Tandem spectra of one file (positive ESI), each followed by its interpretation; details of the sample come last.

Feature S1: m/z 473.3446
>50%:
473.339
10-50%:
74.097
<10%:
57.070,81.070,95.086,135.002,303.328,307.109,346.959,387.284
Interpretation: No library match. No formula scored well. Small ions: 95.086 C7H11+, 81.070 C6H9+, 74.097 C4H12N+, 57.070 C4H9+. Elutes at 12.3 min.

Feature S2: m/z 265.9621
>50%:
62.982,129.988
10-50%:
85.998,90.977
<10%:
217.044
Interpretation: Reads as inorganic or metal-containing ion. Elutes at 12.3 min.

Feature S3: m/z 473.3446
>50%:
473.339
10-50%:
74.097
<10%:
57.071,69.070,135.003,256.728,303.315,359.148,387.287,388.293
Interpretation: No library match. No formula scored well. Small ions: 74.097 C4H12N+, 69.070 C5H9+. Elutes at 12.2 min.

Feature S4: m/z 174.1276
>50%:
174.128 [C12H16N+ precursor]
10-50%:
132.081 [C9H10N+]
<10%:
73.029,118.065 [C8H8N+],133.085,144.081 [C10H10N+],145.088,148.097,158.082,159.104 [C11H13N+•]
Interpretation: Tentatively 2,2,4-Trimethyl-1,2-dihydroquinoline, CC1=CC(C)(C)Nc2ccccc21 or a related isomer (C12H15N, [M+H]+). Elutes at 12.4 min.
Possible structures for C12H15N [M+H]+ (probability): 2,2,4-Trimethyl-1,2-dihydroquinoline, CC1=CC(C)(C)Nc2ccccc21: 0.43; other: 0.57

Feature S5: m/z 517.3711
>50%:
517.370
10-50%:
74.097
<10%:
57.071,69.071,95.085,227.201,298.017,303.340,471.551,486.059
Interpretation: The ion is C26H54NaO8+. This ion alone may not settle the call. Elutes at 12.3 min.

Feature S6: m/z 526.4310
>50%:
89.060
10-50%:
74.097,133.086
<10%:
57.070 [C4H9+],71.086 [C5H11+],177.112,327.201 [C14H31O8+]
Interpretation: Tentative composition C27H60NO8+. Elutes at 12.2 min.
Possible structures for C27H56O8 [M+NH4]+ (probability): CCCCCCCCCCCCCOCCOCCOCCOCCOCCOCCOCCO: 0.24; CC(C)CCCCCCCCCCOCCOCCOCCOCCOCCOCCOCCO: 0.03; CCCCCCCCCCCC(C)OCCOCCOCCOCCOCCOCCOCCO (in silico): 0.03; other: 0.70

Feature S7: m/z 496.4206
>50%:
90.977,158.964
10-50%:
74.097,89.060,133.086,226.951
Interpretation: Tentative composition C26H58NO7+. Much of the strong signal is not assigned to this ion. Elutes at 12.2 min.

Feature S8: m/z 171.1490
>50%:
72.045 [C3H6NO+],89.071 [C3H9N2O+],132.081,171.149 [C9H19N2O+ precursor]
10-50%:
55.055 [C4H7+],83.086 [C6H11+],118.065,144.081,145.089,159.104
Interpretation: C9H19N2O+; most likely C9H18N2O as [M+H]+. No structure assigned. Elutes at 12.3 min.
Possible structures for C9H18N2O [M+H]+ (probability): 3-Cyclohexyl-1,1-dimethylurea, CN(C)C(=O)NC1CCCCC1: 0.16; other: 0.84

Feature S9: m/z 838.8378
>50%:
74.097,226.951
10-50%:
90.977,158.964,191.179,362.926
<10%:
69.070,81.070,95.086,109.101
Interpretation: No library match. No formula scored well. Small ions: 109.101 C8H13+, 95.086 C7H11+, 81.070 C6H9+, 74.097 C4H12N+, 69.070 C5H9+. Elutes at 12.3 min.

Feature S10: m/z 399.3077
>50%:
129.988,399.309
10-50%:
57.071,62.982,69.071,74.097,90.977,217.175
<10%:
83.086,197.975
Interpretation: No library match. No formula scored well. Small ions: 83.086 C6H11+, 74.097 C4H12N+. Elutes at 12.3 min.

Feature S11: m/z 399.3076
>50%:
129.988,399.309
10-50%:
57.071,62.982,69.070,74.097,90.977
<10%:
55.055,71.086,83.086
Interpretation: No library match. No formula scored well. Small ions: 83.086 C6H11+, 74.097 C4H12N+, 71.086 C5H11+. Elutes at 12.2 min.

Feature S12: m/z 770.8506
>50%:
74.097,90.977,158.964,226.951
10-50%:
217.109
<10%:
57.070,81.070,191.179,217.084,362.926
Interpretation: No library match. No formula scored well. Small ions: 81.070 C6H9+, 57.070 C4H9+. Elutes at 12.3 min.

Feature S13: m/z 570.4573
>50%:
89.060 [C4H9O2+]
10-50%:
74.097,133.086,570.463 [C29H64NO9+ precursor]
<10%:
57.070 [C4H9+],71.086 [C5H11+],87.045 [C4H7O2+],177.112 [C8H17O4+],191.180 [C14H23+]
Interpretation: C29H64NO9+; most likely C29H60O9 as [M+NH4]+. No structure assigned. Elutes at 12.2 min.
Possible structures for C29H60O9 [M+NH4]+ (probability): CCCCCCCCCCCCCOCCOCCOCCOCCOCCOCCOCCOCCO: 0.19; other: 0.81

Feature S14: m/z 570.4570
>50%:
89.060 [C4H9O2+],133.086
10-50%:
74.097,177.112 [C8H17O4+],217.750
<10%:
57.070 [C4H9+],87.044 [C4H7O2+],90.063,134.089,570.463 [C29H64NO9+ precursor]
Interpretation: Tentative composition C29H64NO9+. Elutes at 12.3 min.
Possible structures for C29H60O9 [M+NH4]+ (probability): CCCCCCCCCCCCCOCCOCCOCCOCCOCCOCCOCCOCCO: 0.19; other: 0.81

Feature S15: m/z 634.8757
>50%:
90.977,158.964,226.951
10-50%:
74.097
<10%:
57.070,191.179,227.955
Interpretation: Reads as inorganic or metal-containing ion. A better scan would help confirm this. Elutes at 12.3 min.

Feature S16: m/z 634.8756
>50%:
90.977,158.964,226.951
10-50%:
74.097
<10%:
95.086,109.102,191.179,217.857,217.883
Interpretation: Reads as inorganic or metal-containing ion. A better scan would help confirm this. Elutes at 12.2 min.

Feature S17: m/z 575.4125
>50%:
575.412 [C29H60NaO9+ precursor]
10-50%:
74.097,95.086 [C7H11+],191.180 [C14H23+],218.049
<10%:
57.070 [C4H9+],71.086 [C5H11+],94.065,324.233,450.370 [C28H50O4+•]
Interpretation: Tentative composition C29H60NaO9+. This ion alone may not settle the call. Elutes at 12.2 min.

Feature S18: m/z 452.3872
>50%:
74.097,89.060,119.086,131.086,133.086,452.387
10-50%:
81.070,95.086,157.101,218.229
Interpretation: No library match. No formula scored well. Small ions: 119.086 C9H11+, 95.086 C7H11+, 89.060 C4H9O2+, 81.070 C6H9+, 74.097 C4H12N+. Possible markers: 89.060 (polyethylene glycol unit). Elutes at 12.3 min.

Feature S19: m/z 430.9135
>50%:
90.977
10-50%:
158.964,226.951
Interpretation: Probably not a sample metabolite as such: salt cluster ion, C6H6O12Na7+. Elutes at 12.3 min.

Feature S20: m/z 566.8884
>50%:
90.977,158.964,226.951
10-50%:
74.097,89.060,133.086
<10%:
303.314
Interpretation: Reads as inorganic or metal-containing ion. Elutes at 12.2 min.

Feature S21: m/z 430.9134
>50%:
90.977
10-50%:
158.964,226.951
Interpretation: Probably not a sample metabolite as such: salt cluster ion, C6H6O12Na7+. Elutes at 12.2 min.

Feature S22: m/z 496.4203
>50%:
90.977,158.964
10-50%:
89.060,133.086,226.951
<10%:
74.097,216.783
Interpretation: Tentative composition C26H58NO7+. Much of the strong signal is not assigned to this ion. Elutes at 12.3 min.

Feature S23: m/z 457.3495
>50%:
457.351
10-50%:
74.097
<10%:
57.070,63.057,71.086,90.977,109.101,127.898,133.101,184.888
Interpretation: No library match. No formula scored well. Small ions: 109.101 C8H13+, 71.086 C5H11+, 57.070 C4H9+. Elutes at 12.3 min.

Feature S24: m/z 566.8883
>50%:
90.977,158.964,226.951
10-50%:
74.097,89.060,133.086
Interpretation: Reads as inorganic or metal-containing ion. Elutes at 12.3 min.

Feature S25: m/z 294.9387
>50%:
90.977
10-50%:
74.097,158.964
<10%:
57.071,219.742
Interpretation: Reads as inorganic or metal-containing ion. Elutes at 12.3 min.

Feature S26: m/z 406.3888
>50%:
74.097
10-50%:
57.070 [C4H9+],89.060
<10%:
69.070 [C5H9+],83.086 [C6H11+],95.086 [C7H11+],133.086,135.003,195.122
Interpretation: Tentative composition C23H52NO4+. Elutes at 12.3 min.

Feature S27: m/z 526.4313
>50%:
89.060
10-50%:
74.097,133.086,177.112
<10%:
57.071 [C4H9+],216.837,216.864,327.201 [C14H31O8+]
Interpretation: Tentative composition C27H60NO8+. Class: Organooxygen compounds. Elutes at 12.3 min.
Possible structures for C27H56O8 [M+NH4]+ (probability): CCCCCCCCCCCCCOCCOCCOCCOCCOCCOCCOCCO: 0.24; CC(C)CCCCCCCCCCOCCOCCOCCOCCOCCOCCOCCO: 0.03; CCCCCCCCCCCC(C)OCCOCCOCCOCCOCCOCCOCCO (in silico): 0.03; other: 0.70

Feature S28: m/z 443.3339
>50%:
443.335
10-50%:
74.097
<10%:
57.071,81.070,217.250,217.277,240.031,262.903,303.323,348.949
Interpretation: Tentative composition C23H48NaO6+. A better scan would help confirm this. Elutes at 12.2 min.

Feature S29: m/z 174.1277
>50%:
174.128 [C12H16N+ precursor]
10-50%:
132.081 [C9H10N+]
<10%:
73.029,118.066 [C8H8N+],133.084,145.089,148.096,158.081,158.097 [C11H12N+],159.104 [C11H13N+•]
Interpretation: Likely 2,2,4-Trimethyl-1,2-dihydroquinoline, CC1=CC(C)(C)Nc2ccccc21 (C12H15N, [M+H]+). Class: Quinolines and derivatives. Elutes at 12.3 min.
Possible structures for C12H15N [M+H]+ (probability): 2,2,4-Trimethyl-1,2-dihydroquinoline, CC1=CC(C)(C)Nc2ccccc21: 0.84; other: 0.16

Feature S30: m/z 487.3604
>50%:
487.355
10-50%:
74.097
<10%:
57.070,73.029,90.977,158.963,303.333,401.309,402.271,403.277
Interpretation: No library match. No formula scored well. Small ions: 74.097 C4H12N+, 73.029 C3H5O2+, 57.070 C4H9+. Elutes at 12.3 min.

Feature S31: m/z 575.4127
>50%:
575.413 [C29H60NaO9+ precursor]
10-50%:
57.071 [C4H9+],71.086 [C5H11+],74.097,94.066,191.179 [C14H23+],303.331,324.230,450.373
<10%:
129.987
Interpretation: Tentative composition C29H60NaO9+. Class: Organooxygen compounds. This ion alone may not settle the call. Elutes at 12.3 min.

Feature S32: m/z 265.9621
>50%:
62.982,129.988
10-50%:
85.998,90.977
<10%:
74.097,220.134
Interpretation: Reads as inorganic or metal-containing ion. Elutes at 12.2 min.

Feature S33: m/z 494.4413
>50%:
74.097,89.060
10-50%:
57.071 [C4H9+],133.086,216.981
<10%:
69.070 [C5H9+],177.113,216.955,283.175,423.365
Interpretation: Tentative composition C27H60NO6+. Elutes at 12.2 min.

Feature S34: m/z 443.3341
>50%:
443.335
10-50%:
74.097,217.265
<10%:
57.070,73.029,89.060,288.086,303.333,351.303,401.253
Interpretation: Tentative composition C23H48NaO6+. A better scan would help confirm this. Elutes at 12.3 min.

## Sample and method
Source given for the study: environmental samples
Mass spectrometer: Q Exactive HF
Preparation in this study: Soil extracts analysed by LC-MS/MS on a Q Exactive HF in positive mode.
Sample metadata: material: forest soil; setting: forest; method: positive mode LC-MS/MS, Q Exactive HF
Study: Tuebingen Forest Soil Meta-Metabolome
Tags: Soil, Meta-Metabolome
